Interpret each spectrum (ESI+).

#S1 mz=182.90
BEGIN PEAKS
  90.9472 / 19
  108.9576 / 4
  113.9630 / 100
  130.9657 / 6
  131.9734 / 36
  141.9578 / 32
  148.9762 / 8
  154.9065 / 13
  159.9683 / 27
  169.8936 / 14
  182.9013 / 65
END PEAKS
Reads as inorganic or metal-containing ion. Confidence 0.80. Elutes at 0.6 min.

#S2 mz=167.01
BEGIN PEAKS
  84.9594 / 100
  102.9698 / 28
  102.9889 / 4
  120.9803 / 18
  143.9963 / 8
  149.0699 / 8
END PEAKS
Probably not a sample metabolite as such: calcium adduct ion, CaC3H8N2O2Na+. Confidence 0.86. Elutes at 0.6 min.

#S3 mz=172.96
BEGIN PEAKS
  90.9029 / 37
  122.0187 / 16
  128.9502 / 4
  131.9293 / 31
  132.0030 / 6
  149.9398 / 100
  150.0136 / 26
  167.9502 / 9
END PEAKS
Reads as inorganic or metal-containing ion. Confidence 0.80. Elutes at 0.6 min.

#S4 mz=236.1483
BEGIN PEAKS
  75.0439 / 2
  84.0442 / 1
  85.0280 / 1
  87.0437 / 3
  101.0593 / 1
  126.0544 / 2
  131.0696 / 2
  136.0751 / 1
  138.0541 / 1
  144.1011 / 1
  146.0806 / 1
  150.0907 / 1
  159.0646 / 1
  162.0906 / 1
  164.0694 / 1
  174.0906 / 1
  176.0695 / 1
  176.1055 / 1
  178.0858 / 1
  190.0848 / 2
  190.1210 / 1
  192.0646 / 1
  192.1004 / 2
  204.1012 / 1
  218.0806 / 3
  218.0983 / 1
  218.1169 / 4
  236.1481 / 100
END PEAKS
Fragments with one fitting formula: 146.0806 C6H12NO3+, 144.1011 C7H14NO2+, 131.0696 C6H11O3+, 101.0593 C5H9O2+, 87.0437 C4H7O2+, 75.0439 C3H7O2+. Formula: undetermined. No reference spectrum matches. Elutes at 0.7 min.

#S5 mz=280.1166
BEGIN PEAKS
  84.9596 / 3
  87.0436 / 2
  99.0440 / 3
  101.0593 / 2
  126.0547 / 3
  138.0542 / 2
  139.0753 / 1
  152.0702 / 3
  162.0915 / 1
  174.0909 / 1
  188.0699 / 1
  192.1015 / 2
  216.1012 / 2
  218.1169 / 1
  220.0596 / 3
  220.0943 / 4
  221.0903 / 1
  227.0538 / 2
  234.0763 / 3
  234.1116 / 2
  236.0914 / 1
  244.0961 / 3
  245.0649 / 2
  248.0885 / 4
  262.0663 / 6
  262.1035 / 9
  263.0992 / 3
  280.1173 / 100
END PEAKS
Fragments with one fitting formula: 152.0702 C8H10NO2+, 138.0542 C7H8NO2+, 126.0547 C6H8NO2+, 101.0593 C5H9O2+, 99.0440 C5H7O2+, 87.0436 C4H7O2+. Formula: undetermined. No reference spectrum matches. Elutes at 0.8 min.

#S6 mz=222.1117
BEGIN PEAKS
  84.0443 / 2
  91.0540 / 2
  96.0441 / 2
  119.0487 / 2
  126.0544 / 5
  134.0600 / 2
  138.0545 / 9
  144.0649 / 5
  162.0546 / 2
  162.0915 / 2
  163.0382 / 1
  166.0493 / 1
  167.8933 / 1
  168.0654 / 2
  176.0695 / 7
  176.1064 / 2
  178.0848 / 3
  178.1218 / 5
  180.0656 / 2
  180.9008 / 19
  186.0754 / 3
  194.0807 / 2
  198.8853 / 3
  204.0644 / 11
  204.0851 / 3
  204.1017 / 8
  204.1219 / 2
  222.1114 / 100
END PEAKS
Fragments with one fitting formula: 144.0649 C6H10NO3+, 138.0545 C7H8NO2+, 126.0544 C6H8NO2+, 96.0441 C5H6NO+, 91.0540 C7H7+, 84.0443 C4H6NO+. Formula: undetermined. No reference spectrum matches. Elutes at 0.8 min.

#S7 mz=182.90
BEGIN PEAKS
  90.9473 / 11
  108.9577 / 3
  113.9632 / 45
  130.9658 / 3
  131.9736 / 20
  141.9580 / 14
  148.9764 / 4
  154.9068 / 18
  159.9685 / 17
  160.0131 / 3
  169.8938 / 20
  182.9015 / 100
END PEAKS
Reads as inorganic or metal-containing ion. Confidence 0.80. Elutes at 0.8 min.

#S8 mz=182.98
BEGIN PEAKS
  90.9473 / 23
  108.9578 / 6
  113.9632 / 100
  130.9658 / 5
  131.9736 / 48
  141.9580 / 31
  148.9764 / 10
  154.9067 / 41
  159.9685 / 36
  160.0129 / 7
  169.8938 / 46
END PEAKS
Reads as inorganic or metal-containing ion. Confidence 0.80. Elutes at 0.8 min.

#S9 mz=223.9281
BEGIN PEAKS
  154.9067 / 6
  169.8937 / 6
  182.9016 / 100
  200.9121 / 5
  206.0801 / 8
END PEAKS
Reads as inorganic or metal-containing ion. A better scan would help confirm this. Confidence 0.78. Elutes at 0.8 min.

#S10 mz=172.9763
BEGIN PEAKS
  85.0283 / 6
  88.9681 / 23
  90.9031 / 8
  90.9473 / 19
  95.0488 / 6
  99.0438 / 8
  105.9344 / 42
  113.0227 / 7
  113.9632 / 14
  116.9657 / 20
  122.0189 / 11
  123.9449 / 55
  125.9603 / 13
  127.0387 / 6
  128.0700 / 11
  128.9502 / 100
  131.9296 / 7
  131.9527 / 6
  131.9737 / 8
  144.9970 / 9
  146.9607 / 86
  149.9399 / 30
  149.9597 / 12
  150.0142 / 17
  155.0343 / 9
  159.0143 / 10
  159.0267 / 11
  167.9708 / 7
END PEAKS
Reads as inorganic or metal-containing ion. Confidence 0.80. Elutes at 0.9 min.

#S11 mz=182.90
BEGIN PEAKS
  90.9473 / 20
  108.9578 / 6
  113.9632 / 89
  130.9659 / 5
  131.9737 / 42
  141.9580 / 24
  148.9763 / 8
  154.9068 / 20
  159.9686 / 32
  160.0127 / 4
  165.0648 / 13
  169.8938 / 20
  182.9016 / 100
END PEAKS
Reads as inorganic or metal-containing ion. Confidence 0.80. Elutes at 0.9 min.

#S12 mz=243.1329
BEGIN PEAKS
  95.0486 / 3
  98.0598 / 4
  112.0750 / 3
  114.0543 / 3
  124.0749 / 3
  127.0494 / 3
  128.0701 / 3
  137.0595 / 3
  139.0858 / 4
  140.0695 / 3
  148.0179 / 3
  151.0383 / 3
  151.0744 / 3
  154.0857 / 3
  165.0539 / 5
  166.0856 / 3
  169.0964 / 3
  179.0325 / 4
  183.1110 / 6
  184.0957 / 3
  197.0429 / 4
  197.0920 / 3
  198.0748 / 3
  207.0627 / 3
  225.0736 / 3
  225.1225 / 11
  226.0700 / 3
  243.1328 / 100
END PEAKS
Fragments with one fitting formula: 169.0964 C8H13N2O2+, 166.0856 C9H12NO2+, 154.0857 C8H12NO2+, 139.0858 C7H11N2O+, 137.0595 C8H9O2+, 128.0701 C6H10NO2+, 127.0494 C5H7N2O2+, 124.0749 C7H10NO+, 114.0543 C5H8NO2+, 112.0750 C6H10NO+, 98.0598 C5H8NO+, 95.0486 C6H7O+. Formula: undetermined. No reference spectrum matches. Elutes at 0.9 min.

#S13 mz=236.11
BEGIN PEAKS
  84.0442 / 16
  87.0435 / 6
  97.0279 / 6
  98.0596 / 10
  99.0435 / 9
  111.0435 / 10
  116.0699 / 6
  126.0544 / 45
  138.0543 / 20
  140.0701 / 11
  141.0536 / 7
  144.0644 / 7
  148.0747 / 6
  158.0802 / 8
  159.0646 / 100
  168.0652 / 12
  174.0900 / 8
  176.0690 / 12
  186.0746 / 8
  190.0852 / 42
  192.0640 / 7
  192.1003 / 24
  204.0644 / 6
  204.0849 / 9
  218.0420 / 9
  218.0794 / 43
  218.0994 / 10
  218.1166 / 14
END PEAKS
Fragments with one fitting formula: 158.0802 C7H12NO3+, 144.0644 C6H10NO3+, 98.0596 C5H8NO+, 84.0442 C4H6NO+. Often a marker: 84.0442 (glutamate or glutamine fragment); isomers are possible. Formula: undetermined. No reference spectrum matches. Elutes at 0.9 min.

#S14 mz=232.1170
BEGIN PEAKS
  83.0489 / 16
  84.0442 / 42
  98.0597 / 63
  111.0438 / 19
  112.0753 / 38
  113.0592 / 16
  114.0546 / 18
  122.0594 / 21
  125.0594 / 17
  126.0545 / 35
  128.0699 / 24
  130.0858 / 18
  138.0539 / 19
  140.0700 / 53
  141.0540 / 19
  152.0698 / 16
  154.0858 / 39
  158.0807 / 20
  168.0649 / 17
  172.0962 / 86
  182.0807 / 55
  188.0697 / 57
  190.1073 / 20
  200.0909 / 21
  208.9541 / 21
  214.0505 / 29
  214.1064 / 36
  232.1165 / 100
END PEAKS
Fragments with one fitting formula: 172.0962 C8H14NO3+, 158.0807 C7H12NO3+, 154.0858 C8H12NO2+, 141.0540 C7H9O3+, 140.0700 C7H10NO2+, 130.0858 C6H12NO2+, 128.0699 C6H10NO2+, 126.0545 C6H8NO2+, 125.0594 C7H9O2+, 114.0546 C5H8NO2+, 113.0592 C6H9O2+, 112.0753 C6H10NO+, 111.0438 C6H7O2+, 98.0597 C5H8NO+, 84.0442 C4H6NO+, 83.0489 C5H7O+. Often a marker: 84.0442 (glutamate or glutamine fragment); isomers are possible. Formula: undetermined. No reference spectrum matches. Elutes at 0.9 min.

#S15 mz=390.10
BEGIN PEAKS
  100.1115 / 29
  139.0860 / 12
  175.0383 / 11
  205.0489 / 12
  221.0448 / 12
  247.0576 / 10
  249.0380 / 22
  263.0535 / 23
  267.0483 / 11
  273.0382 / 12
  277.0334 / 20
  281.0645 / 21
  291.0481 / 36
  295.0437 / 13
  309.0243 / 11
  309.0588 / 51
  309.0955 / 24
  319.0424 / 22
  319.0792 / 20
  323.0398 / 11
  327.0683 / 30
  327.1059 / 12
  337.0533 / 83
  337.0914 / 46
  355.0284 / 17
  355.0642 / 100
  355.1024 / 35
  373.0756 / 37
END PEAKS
Fragments with one fitting formula: 139.0860 C7H11N2O+, 100.1115 C6H14N+. Formula: undetermined. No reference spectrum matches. Elutes at 1.0 min.

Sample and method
Source given for the study: environmental samples
Instrument: Q Exactive
Study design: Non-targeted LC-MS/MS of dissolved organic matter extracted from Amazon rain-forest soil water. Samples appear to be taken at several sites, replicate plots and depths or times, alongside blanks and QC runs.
Material: soil dissolved organic matter
Extract: solid phase extraction (PPL), methanol
Method: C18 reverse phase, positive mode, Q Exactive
Data set: Soil DOM
Accession: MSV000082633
